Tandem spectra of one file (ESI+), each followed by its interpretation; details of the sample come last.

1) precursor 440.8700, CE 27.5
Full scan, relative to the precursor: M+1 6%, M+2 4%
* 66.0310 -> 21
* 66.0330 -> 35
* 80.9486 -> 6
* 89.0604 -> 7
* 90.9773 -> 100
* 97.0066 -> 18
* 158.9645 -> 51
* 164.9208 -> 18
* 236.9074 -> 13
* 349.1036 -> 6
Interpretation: Likely inorganic or metal-containing ion. tR 0.6 min.

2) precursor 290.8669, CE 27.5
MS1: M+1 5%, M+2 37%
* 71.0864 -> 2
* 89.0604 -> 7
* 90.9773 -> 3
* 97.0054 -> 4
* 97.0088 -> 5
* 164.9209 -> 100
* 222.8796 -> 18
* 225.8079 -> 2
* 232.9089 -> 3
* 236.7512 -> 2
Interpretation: Likely inorganic or metal-containing ion. tR 0.7 min.

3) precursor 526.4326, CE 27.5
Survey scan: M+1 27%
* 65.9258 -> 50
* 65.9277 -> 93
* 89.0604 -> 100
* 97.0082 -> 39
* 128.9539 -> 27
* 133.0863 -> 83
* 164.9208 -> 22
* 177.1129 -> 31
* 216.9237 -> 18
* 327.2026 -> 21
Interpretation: The ion is C27H60NO8+. This scan alone may not settle the call. Some main peaks are unassigned, so the spectrum may be mixed. tR 0.7 min.

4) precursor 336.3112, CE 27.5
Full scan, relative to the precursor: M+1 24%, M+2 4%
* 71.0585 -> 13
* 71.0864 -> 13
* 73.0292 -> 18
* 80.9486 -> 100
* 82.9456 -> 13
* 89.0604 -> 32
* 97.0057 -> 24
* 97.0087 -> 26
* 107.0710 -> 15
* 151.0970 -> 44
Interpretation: The ion is C18H42NO4+. This scan alone may not settle the call. Some main peaks are unassigned, so the spectrum may be mixed. tR 0.7 min.

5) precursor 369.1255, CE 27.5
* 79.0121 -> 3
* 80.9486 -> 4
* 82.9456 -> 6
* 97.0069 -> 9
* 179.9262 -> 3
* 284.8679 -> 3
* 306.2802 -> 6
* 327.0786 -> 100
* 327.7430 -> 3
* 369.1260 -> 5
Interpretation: Likely formula C21H21O4P ([M+H]+, ion C21H22O4P+). Likely class: Organic phosphoric acids and derivatives. This scan alone may not settle the call. The spectrum may be mixed. tR 0.7 min.
Ranked candidates for C21H21O4P [M+H]+: 0.22 2-Isopropylphenyl diphenyl phosphate, CC(C)c1ccccc1OP(=O)(Oc1ccccc1)Oc1ccccc1; 0.06 diphenyl (4-propan-2-ylphenyl) phosphate, CC(C)c1ccc(OP(=O)(Oc2ccccc2)Oc2ccccc2)cc1; 0.72 not listed
Peak assignments: 327.0786: C18H16O4P+; 369.1260: C21H22O4P+ (precursor)

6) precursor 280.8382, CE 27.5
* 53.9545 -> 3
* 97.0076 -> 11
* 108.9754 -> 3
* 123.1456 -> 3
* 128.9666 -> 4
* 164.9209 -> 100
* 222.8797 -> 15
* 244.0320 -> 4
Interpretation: Likely inorganic or metal-containing ion. The spectrum may be mixed. tR 0.7 min.

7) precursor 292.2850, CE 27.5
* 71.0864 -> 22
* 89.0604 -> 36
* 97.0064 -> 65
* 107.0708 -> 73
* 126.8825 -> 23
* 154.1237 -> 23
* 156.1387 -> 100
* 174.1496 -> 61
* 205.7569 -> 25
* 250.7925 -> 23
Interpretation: The ion is C16H38NO3+. This scan alone may not settle the call. The spectrum may be mixed. tR 0.7 min.

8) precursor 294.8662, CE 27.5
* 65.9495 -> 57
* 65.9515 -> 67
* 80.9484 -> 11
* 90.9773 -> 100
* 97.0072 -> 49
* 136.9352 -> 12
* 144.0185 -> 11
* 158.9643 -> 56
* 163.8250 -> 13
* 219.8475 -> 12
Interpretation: Likely inorganic or metal-containing ion. The spectrum may be mixed. tR 0.7 min.

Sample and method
Sample origin: Homo sapiens
Mass spectrometer: Thermo Q Exactive Orbitrap
Method: ACN phase; reversed phase C18; positive mode
Extract: ACN phase
Time: day 19
Treatment: adipogenic differentiation cocktail
Material: Adipocyte spheroids
Strain: TERT-hWA
Project: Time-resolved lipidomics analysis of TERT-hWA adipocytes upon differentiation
